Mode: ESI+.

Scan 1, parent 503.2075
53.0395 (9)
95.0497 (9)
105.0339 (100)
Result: Formula candidates: C30H31O7+ (score 0.25, explains 77%). Fragments with one fitting formula: 95.0497 C6H7O+. Energy setting: 27.5.

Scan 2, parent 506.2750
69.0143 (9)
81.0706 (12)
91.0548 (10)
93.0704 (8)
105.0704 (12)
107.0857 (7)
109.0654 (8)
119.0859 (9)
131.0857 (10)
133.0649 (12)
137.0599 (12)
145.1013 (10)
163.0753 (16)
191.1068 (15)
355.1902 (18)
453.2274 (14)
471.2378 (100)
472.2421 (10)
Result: Best ion formula, uncertain: C27H40NO8+. (p = 0.87). Energy setting: 27.5.
Peak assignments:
- 471.2378 C27H35O7+
- 453.2274 C27H33O6+
- 355.1902 C22H27O4+
- 191.1068 C12H15O2+
- 163.0753 C10H11O2+
- 145.1013 C11H13+
- 137.0599 C8H9O2+
- 133.0649 C9H9O+
- 131.0857 C10H11+
- 119.0859 C9H11+
- 109.0654 C7H9O+
- 107.0857 C8H11+
- 105.0704 C8H9+
- 93.0704 C7H9+
- 91.0548 C7H7+
- 81.0706 C6H9+

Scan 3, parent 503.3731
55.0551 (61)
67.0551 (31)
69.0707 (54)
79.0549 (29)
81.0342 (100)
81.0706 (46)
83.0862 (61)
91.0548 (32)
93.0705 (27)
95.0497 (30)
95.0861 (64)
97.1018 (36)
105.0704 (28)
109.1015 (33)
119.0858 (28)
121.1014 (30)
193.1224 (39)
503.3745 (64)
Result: Best ion formula, uncertain: C31H51O5+. (p = 0.90). Energy setting: 27.5.
Peak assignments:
- 503.3745 C31H51O5+ precursor
- 193.1224 C12H17O2+
- 121.1014 C9H13+
- 119.0858 C9H11+
- 109.1015 C8H13+
- 105.0704 C8H9+
- 97.1018 C7H13+
- 95.0861 C7H11+
- 95.0497 C6H7O+
- 93.0705 C7H9+
- 91.0548 C7H7+
- 83.0862 C6H11+
- 81.0706 C6H9+
- 81.0342 C5H5O+
- 79.0549 C6H7+
- 69.0707 C5H9+
- 67.0551 C5H7+
- 55.0551 C4H7+

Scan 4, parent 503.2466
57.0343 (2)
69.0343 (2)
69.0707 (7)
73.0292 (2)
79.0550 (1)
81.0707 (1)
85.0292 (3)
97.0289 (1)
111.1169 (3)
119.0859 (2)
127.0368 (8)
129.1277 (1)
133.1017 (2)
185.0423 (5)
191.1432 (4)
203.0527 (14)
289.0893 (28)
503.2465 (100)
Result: Formula candidates: C22H40NaO11+ (score 0.28, explains 68%); C28H39O6S+ (score 0.08, explains 60%). Fragments with one fitting formula: 133.1017 C10H13+, 129.1277 C8H17O+, 119.0859 C9H11+, 111.1169 C8H15+, 97.0289 C5H5O2+. Energy setting: 27.5.

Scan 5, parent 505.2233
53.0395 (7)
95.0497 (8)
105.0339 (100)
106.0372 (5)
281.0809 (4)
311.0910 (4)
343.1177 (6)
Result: C30H33O7+; most likely C30H32O7 as [M+H]+. No structure assigned. (p = 0.72). Energy setting: 27.5.
Chance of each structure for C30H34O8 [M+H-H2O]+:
- Benzoylgomisin H, COc1cc2c(c(OC)c1OC)-c1c(cc(OC)c(OC)c1OC(=O)c1ccccc1)CC(C)C(C)(O)C2 (0.15)
- not listed (0.85)
Peak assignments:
- 343.1177 C19H19O6+
- 311.0910 C18H15O5+
- 105.0339 C7H5O+
- 95.0497 C6H7O+
- 53.0395 C4H5+

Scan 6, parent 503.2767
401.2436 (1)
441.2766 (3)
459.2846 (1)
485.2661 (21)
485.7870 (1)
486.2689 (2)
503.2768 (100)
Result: Formula candidates: C27H39N2O7+ (score 0.13, explains 66%). Neutral losses: H2O to 485.2661. Energy setting: 27.5.

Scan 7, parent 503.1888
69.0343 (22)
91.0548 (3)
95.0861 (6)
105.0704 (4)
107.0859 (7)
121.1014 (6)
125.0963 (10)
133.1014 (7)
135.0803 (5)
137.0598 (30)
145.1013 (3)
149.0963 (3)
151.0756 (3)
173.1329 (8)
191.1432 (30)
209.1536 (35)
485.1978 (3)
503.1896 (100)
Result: Formula candidates: C19H36O13P+ (score 0.34, explains 85%); C24H32NaO10+ (score 0.14, explains 85%). Fragments with one fitting formula: 173.1329 C13H17+, 151.0756 C9H11O2+, 149.0963 C10H13O+, 145.1013 C11H13+, 135.0803 C9H11O+, 133.1014 C10H13+, 125.0963 C8H13O+, 121.1014 C9H13+, 107.0859 C8H11+, 105.0704 C8H9+, 95.0861 C7H11+, 91.0548 C7H7+. Energy setting: 27.5.

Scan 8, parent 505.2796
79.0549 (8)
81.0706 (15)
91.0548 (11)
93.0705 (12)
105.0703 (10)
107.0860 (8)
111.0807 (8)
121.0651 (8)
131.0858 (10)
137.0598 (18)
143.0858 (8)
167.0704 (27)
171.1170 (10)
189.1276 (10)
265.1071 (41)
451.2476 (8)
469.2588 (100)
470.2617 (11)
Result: C28H41O8+; most likely C28H40O8 as [M+H]+. No structure assigned. (p = 0.72). Energy setting: 27.5.
Chance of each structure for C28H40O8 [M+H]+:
- CCC(C)C(=O)C(C)c1cc(O)c2c(c1O)OC1(C)CCC3OC(C(C)(C)O)CC(O)C3(C)C1C2=O (in silico) (0.14)
- not listed (0.86)
Peak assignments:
- 469.2588 C28H37O6+
- 451.2476 C28H35O5+
- 265.1071 C14H17O5+
- 189.1276 C13H17O+
- 171.1170 C13H15+
- 167.0704 C9H11O3+
- 143.0858 C11H11+
- 137.0598 C8H9O2+
- 131.0858 C10H11+
- 121.0651 C8H9O+
- 111.0807 C7H11O+
- 107.0860 C8H11+
- 105.0703 C8H9+
- 93.0705 C7H9+
- 91.0548 C7H7+
- 81.0706 C6H9+
- 79.0549 C6H7+

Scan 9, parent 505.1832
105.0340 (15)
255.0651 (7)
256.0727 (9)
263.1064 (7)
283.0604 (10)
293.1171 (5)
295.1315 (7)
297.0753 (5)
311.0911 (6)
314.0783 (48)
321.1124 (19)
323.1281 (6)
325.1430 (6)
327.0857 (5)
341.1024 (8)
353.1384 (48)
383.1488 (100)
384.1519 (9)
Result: Not annotated. Energy setting: 27.5.

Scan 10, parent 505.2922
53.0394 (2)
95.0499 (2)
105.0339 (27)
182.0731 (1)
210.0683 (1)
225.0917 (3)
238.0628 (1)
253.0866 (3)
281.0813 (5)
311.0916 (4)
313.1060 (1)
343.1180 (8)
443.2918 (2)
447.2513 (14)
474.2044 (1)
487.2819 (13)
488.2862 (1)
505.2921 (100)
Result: Formula candidates: C30H42NaO5+ (score 0.56, explains 71%). The first would be C30H42O5 as [M+Na]+. Assuming C30H42NaO5+: peaks explained: 487.2819 C30H40NaO4+, 447.2513 C27H36NaO4+, 443.2918 C29H40NaO2+, 313.1060 C16H18NaO5+, 281.0813 C17H13O4+, 253.0866 C16H13O3+, 225.0917 C15H13O2+, 105.0339 C7H5O+, 95.0499 C6H7O+, 53.0394 C4H5+. Neutral losses: H2O to 487.2819. Energy setting: 27.5.

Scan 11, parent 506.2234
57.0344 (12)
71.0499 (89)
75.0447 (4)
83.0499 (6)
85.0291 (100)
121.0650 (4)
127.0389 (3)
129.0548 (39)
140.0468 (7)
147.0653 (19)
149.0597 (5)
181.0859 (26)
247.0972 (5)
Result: [M+NH4]+ of C22H32O12; a weak lead is C=CCc1cc(OC)c(O)c(OC2OC(COC3OC(C)C(O)C(O)C3O)C(O)C(O)C2O)c1 or something close to it. Likely class: Organooxygen compounds. (p = 0.51). Energy setting: 27.5.
Chance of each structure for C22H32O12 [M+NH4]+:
- C=CCc1cc(OC)c(O)c(OC2OC(COC3OC(C)C(O)C(O)C3O)C(O)C(O)C2O)c1 (0.32)
- COc1cc(C=CCO)ccc1OC1OC(COC2OC(C)C(O)C(O)C2O)C(O)C(O)C1O (0.03)
- not listed (0.65)
Peak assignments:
- 247.0972 C14H15O4+
- 181.0859 C10H13O3+
- 149.0597 C9H9O2+
- 147.0653 C6H11O4+
- 129.0548 C6H9O3+
- 85.0291 C4H5O2+
- 83.0499 C5H7O+
- 71.0499 C4H7O+
- 57.0344 C3H5O+

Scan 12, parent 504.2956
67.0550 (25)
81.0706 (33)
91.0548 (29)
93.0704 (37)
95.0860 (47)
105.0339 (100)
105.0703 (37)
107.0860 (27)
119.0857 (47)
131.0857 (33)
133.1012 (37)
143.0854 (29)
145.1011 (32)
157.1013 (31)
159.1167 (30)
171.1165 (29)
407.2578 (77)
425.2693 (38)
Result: Best ion formula, uncertain: C28H42NO7+. (p = 0.90). Energy setting: 27.5.
Peak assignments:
- 425.2693 C27H37O4+
- 407.2578 C27H35O3+
- 171.1165 C13H15+
- 159.1167 C12H15+
- 157.1013 C12H13+
- 145.1011 C11H13+
- 143.0854 C11H11+
- 133.1012 C10H13+
- 131.0857 C10H11+
- 119.0857 C9H11+
- 107.0860 C8H11+
- 105.0703 C8H9+
- 105.0339 C7H5O+
- 95.0860 C7H11+
- 93.0704 C7H9+
- 91.0548 C7H7+
- 81.0706 C6H9+
- 67.0550 C5H7+

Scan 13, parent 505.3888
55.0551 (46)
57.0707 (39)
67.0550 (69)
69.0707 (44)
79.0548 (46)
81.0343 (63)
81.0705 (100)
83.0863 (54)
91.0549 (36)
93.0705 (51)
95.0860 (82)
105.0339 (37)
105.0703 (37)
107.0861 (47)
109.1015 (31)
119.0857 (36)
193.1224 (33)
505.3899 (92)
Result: Best ion formula, uncertain: C31H53O5+. Energy setting: 27.5.
Peak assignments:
- 505.3899 C31H53O5+ precursor
- 193.1224 C12H17O2+
- 119.0857 C9H11+
- 109.1015 C8H13+
- 107.0861 C8H11+
- 105.0703 C8H9+
- 105.0339 C7H5O+
- 95.0860 C7H11+
- 93.0705 C7H9+
- 91.0549 C7H7+
- 83.0863 C6H11+
- 81.0705 C6H9+
- 81.0343 C5H5O+
- 79.0548 C6H7+
- 69.0707 C5H9+
- 67.0550 C5H7+
- 57.0707 C4H9+
- 55.0551 C4H7+

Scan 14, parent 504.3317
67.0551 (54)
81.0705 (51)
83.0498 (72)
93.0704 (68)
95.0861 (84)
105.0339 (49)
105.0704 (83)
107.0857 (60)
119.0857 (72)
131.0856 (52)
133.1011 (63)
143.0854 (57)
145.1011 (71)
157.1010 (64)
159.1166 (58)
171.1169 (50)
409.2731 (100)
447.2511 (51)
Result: Best ion formula, uncertain: C29H46NO6+. (p = 0.87). Energy setting: 27.5.
Peak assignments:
- 409.2731 C27H37O3+
- 171.1169 C13H15+
- 159.1166 C12H15+
- 157.1010 C12H13+
- 145.1011 C11H13+
- 143.0854 C11H11+
- 133.1011 C10H13+
- 131.0856 C10H11+
- 119.0857 C9H11+
- 107.0857 C8H11+
- 105.0704 C8H9+
- 105.0339 C7H5O+
- 95.0861 C7H11+
- 93.0704 C7H9+
- 83.0498 C5H7O+
- 81.0705 C6H9+
- 67.0551 C5H7+

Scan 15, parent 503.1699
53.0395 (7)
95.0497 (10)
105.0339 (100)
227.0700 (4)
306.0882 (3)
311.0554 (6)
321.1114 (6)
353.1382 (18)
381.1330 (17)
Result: C29H27O8+; most likely C29H26O8 as [M+H]+. No structure assigned. (p = 0.75). Energy setting: 27.5.
Peak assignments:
- 381.1330 C22H21O6+
- 353.1382 C21H21O5+
- 311.0554 C17H11O6+
- 105.0339 C7H5O+
- 95.0497 C6H7O+
- 53.0395 C4H5+

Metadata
Organism listed for the study: Schisandra chinensis
Acquired on: Q Exactive
Study: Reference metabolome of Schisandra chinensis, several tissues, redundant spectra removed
